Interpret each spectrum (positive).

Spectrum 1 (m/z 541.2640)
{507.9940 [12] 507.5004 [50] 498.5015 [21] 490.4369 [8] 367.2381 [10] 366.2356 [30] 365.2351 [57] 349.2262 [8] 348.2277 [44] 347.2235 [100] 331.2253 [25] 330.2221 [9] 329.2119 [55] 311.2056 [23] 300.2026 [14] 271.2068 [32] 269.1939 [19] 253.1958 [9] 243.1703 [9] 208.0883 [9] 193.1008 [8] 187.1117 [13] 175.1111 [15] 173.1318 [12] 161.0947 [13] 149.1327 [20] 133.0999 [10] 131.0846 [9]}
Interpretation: Ion formula probably C27H41O11+. This scan alone may not settle the call. Eluted at 4.3 min.

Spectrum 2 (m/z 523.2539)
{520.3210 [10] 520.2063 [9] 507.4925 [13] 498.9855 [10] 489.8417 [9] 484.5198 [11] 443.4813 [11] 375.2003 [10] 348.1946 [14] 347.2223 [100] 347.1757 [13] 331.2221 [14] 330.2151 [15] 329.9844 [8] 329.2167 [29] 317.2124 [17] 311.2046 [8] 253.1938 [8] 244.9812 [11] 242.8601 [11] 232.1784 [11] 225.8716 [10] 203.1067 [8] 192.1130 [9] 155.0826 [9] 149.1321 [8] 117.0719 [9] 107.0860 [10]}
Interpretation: Ion formula probably C27H39O10+. Eluted at 4.3 min.

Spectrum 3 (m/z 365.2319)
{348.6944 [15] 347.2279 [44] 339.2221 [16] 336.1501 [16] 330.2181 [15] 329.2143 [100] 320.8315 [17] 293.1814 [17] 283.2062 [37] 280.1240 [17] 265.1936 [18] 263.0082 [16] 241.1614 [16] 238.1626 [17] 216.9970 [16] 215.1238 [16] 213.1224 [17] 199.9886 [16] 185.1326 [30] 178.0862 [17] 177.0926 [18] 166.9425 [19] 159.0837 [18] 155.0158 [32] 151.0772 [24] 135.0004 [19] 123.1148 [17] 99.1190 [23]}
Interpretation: The ion is C21H33O5+. This scan alone may not settle the call. Much of the strong signal is not assigned to this ion. Eluted at 4.3 min.

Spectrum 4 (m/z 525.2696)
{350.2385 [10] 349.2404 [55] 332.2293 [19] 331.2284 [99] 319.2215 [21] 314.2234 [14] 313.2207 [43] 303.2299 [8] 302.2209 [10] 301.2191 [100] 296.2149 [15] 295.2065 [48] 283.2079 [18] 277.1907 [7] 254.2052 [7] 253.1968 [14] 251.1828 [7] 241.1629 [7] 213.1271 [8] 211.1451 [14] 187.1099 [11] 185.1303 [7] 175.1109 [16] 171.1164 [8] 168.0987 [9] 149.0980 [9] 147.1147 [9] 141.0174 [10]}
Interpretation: Ion formula probably C27H41O10+. This scan alone may not settle the call. Eluted at 4.3 min.

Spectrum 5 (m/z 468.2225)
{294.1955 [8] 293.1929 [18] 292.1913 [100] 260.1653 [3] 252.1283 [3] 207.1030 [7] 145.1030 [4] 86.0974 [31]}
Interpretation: Likely formula C23H33NO9 ([M+H]+, ion C23H34NO9+). This scan alone may not settle the call. Eluted at 4.4 min.
Possible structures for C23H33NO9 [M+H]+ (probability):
COc1cc(CCCCC(=O)N2CCCCC2)ccc1OC1OC(C(=O)O)C(O)C(O)C1O (in silico), p=0.16
other, p=0.84
Annotated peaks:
292.1913: C17H26NO3+
86.0974: C5H12N+

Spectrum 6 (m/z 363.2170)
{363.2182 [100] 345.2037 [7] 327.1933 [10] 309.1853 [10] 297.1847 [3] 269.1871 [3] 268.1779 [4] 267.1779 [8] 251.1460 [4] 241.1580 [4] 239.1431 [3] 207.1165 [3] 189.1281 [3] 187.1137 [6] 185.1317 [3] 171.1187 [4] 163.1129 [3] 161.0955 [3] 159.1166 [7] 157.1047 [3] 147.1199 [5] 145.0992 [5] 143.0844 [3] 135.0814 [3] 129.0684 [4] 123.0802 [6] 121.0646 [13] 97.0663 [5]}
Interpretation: [M+H]+ of C21H30O5; best candidate, uncertain: Hydrocortisone, CC12CCC(=O)C=C1CCC1C2C(O)CC2(C)C1CCC2(O)C(=O)CO. Eluted at 4.4 min.

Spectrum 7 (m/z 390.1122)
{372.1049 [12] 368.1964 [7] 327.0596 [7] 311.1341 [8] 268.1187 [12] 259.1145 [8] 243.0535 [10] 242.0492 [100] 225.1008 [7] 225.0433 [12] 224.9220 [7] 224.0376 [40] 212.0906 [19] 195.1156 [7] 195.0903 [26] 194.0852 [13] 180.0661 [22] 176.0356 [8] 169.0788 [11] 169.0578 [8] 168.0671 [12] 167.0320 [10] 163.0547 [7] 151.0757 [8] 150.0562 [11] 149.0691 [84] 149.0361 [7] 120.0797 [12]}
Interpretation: Likely COC(=O)c1cnc(CS(=O)c2nc3ccc(OC)cc3[nH]2)c(C)c1OC (C18H19N3O5S, [M+H]+). Eluted at 4.4 min.
Possible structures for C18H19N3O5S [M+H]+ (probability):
COC(=O)c1cnc(CS(=O)c2nc3ccc(OC)cc3[nH]2)c(C)c1OC, p=0.73
COc1ccc2nc(S(=O)C(C(=O)O)c3ncc(C)c(OC)c3C)[nH]c2c1, p=0.05
other, p=0.22
Annotated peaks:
242.0492: C10H12NO4S+ (piece *S(=O)Cc1ncc(C(=O)OC)c(OC)c1C)
224.0376: C10H10NO3S+
195.0903: C10H13NO3+•
180.0661: C9H10NO3+ (piece *c1ncc(C(=O)OC)c(OC)c1C)
169.0788: C8H13N2S+

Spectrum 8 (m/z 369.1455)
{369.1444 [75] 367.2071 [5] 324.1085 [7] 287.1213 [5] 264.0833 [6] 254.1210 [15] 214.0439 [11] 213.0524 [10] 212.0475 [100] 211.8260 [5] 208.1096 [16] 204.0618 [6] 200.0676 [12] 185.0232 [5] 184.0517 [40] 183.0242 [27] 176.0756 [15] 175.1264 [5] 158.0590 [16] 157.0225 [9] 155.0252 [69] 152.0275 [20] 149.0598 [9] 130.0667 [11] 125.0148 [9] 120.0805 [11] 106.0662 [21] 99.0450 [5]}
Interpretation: Likely formula C20H20N2O5 ([M+H]+, ion C20H21N2O5+). This scan alone may not settle the call. Eluted at 4.5 min.
Possible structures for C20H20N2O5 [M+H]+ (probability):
CCOC(=O)C1(C)NC(c2ccco2)C2C(=O)N(c3ccccc3)C(=O)C21, p=0.06
O=C(O)C(Cc1ccccc1)NC(=O)N1Cc2ccccc2CC1C(=O)O, p=0.03
COCCN1Cc2cccc(C(=O)Nc3ccc4c(c3)OCCO4)c2C1=O, p=0.03
other, p=0.88
Annotated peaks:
369.1444: precursor
212.0475: C13H8O3+•
208.1096: C12H16O3+•
200.0676: C9H12O5+•
184.0517: C12H8O2+•
149.0598: C9H9O2+
120.0805: C8H10N+
106.0662: C7H8N+
99.0450: C5H7O2+

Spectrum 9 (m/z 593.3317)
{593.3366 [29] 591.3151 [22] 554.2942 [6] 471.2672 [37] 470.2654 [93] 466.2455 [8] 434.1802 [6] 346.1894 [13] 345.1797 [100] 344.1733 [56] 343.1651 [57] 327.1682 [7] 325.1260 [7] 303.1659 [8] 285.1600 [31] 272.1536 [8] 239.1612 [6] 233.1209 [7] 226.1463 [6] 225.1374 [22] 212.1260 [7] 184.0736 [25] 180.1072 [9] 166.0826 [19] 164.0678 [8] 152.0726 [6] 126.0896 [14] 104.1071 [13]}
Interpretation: Ion formula probably C33H45N4O6+. This scan alone may not settle the call. Eluted at 4.5 min.
Possible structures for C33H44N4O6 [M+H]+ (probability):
CCC1=C(C)C(=O)NC1CC1=NC(=Cc2[nH]c(CC3NC(=O)C(CC)C3C)c(C)c2CCC(=O)O)C(CCC(=O)O)=C1C (in silico), p=0.09
CCC=C(C)C(Cc1[nH]c(C=C2N=C(CC3NC(=O)C(C)=C3CC)C(C)=C2CCC(=O)O)c(CCC(=O)O)c1C)NC=O, p=0.03
other, p=0.88
Annotated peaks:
593.3366: precursor
470.2654: C26H36N3O5+
346.1894: C19H26N2O4+•
344.1733: C19H24N2O4+•
343.1651: C19H23N2O4+
303.1659: C12H23N4O5+
285.1600: C17H21N2O2+
239.1612: C9H23N2O5+
184.0736: C9H12O4+•
166.0826: C4H12N3O4+
104.1071: C5H14NO+

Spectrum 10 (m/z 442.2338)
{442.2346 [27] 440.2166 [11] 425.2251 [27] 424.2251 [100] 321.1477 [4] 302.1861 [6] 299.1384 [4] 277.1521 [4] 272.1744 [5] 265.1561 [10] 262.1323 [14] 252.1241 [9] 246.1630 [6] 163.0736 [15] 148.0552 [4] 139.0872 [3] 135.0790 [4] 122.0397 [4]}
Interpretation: Ion formula probably C24H32N3O5+. Eluted at 4.5 min.
Annotated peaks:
442.2346: precursor
424.2251: C24H30N3O4+ (loss of H2O)
302.1861: C17H24N3O2+
265.1561: C14H21N2O3+
262.1323: C14H18N2O3+•
252.1241: C13H18NO4+
163.0736: C8H9N3O+•

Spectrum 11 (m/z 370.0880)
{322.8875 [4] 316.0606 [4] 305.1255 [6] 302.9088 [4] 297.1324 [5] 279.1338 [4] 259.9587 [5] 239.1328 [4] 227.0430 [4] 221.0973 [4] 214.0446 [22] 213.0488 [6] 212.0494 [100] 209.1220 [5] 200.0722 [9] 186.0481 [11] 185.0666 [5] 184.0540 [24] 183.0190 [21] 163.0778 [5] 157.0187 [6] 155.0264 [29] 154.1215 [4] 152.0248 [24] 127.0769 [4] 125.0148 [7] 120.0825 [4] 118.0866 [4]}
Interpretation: Ion formula probably C17H21ClNO4S+. Eluted at 4.5 min.

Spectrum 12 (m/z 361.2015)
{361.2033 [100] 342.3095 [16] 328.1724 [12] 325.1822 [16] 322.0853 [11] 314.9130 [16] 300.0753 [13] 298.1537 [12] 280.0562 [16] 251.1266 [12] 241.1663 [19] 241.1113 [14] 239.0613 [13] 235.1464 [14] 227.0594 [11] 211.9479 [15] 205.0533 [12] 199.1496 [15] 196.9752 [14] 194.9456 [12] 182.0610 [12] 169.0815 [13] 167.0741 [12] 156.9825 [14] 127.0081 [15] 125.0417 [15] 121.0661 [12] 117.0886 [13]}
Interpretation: Ion formula probably C21H29O5+. Much of the strong signal is not assigned to this ion. Eluted at 4.5 min.

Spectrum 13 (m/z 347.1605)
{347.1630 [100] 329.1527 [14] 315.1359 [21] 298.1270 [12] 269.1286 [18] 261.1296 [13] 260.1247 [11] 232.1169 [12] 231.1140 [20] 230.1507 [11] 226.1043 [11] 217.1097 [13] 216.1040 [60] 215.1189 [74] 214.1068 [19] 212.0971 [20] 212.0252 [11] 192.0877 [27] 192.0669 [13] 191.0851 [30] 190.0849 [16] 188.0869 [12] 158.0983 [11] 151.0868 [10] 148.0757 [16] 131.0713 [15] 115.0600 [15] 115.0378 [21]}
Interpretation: Neutral losses: C5H8O4 to 215.1189. Low-mass fragments fit 151.0868 C8H11N2O+. Eluted at 4.6 min.

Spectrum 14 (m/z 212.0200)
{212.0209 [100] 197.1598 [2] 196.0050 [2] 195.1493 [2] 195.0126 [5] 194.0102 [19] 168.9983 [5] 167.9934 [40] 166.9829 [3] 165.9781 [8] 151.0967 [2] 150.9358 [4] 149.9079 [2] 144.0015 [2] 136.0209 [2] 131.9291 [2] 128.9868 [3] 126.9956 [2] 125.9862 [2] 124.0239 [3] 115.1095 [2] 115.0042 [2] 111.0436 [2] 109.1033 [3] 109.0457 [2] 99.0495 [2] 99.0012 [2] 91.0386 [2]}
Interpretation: Likely formula C9H9NOS2 ([M+H]+, ion C9H10NOS2+). Eluted at 4.6 min.
Possible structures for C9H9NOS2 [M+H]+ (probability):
2-(1,3-benzothiazol-2-ylsulfanyl)ethanol, OCCSc1nc2ccccc2s1, p=0.32
other, p=0.68
Annotated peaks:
212.0209: precursor
194.0102: C9H8NS2+ (loss of H2O)
167.9934: C7H6NS2+ (loss of C2H4O)
165.9781: C7H4NS2+ (loss of C2H6O)
136.0209: C7H6NS+ (loss of C2H4OS)

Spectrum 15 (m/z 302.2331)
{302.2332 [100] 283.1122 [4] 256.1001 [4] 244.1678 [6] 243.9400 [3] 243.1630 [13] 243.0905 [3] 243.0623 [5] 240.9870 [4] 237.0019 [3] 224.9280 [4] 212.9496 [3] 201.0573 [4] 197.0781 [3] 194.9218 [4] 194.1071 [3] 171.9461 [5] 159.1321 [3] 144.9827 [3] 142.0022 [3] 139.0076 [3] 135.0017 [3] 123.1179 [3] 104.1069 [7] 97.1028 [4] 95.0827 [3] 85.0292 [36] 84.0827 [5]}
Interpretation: Ion formula probably C16H32NO4+. Eluted at 4.6 min.
Annotated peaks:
302.2332: precursor
123.1179: C9H15+
104.1069: C5H14NO+
85.0292: C4H5O2+

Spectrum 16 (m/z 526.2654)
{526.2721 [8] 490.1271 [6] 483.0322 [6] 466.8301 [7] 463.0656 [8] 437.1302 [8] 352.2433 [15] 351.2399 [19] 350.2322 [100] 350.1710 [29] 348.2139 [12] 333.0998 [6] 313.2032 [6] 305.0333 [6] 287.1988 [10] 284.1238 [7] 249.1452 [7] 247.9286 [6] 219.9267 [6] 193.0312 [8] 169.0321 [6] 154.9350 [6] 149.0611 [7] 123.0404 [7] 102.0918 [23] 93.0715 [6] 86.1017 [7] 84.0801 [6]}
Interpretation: Ion formula probably C26H40NO10+. Eluted at 4.7 min.
Annotated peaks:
351.2399: C20H33NO4+•
350.2322: C20H32NO4+
102.0918: C5H12NO+
84.0801: C5H10N+

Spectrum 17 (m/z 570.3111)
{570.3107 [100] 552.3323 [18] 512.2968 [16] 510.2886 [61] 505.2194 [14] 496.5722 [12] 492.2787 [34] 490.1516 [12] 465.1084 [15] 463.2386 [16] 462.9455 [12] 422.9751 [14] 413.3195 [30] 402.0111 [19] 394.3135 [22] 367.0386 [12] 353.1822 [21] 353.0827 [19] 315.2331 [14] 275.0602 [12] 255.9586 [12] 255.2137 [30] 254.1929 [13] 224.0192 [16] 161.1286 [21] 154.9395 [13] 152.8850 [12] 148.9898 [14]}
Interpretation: Ion formula probably C29H48NO8S+. This scan alone may not settle the call. Eluted at 4.7 min.

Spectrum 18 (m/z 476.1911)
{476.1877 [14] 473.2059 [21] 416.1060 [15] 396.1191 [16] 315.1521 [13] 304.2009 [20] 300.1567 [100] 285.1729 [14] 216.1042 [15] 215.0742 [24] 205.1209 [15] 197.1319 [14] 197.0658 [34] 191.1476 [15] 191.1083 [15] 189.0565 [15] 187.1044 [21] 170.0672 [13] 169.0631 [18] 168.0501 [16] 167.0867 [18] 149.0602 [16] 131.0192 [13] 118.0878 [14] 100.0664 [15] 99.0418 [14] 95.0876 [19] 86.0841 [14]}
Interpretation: Ion formula probably C24H30NO9+. This scan alone may not settle the call. Eluted at 4.7 min.

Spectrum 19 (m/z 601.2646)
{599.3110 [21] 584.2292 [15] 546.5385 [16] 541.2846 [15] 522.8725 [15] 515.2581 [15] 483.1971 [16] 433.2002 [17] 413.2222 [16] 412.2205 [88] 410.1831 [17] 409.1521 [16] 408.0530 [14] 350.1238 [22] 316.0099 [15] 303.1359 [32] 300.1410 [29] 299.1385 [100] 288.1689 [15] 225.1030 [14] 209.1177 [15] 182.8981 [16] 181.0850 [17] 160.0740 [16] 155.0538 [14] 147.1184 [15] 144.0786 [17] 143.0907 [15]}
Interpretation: Ion formula probably C33H37N4O7+. This scan alone may not settle the call. Eluted at 4.7 min.

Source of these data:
Organism or sample type: Homo sapiens
MS platform: maXis 4G
Study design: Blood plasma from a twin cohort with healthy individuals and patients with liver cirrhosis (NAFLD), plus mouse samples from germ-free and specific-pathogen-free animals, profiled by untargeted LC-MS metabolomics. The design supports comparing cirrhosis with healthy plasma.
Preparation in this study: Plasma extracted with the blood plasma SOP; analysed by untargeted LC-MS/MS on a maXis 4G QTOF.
Material: blood plasma
Clinical group: healthy
Study: Nobel twin study blood plasma
Tags: blood, serum, twins, NAFLD, Cirrhosis
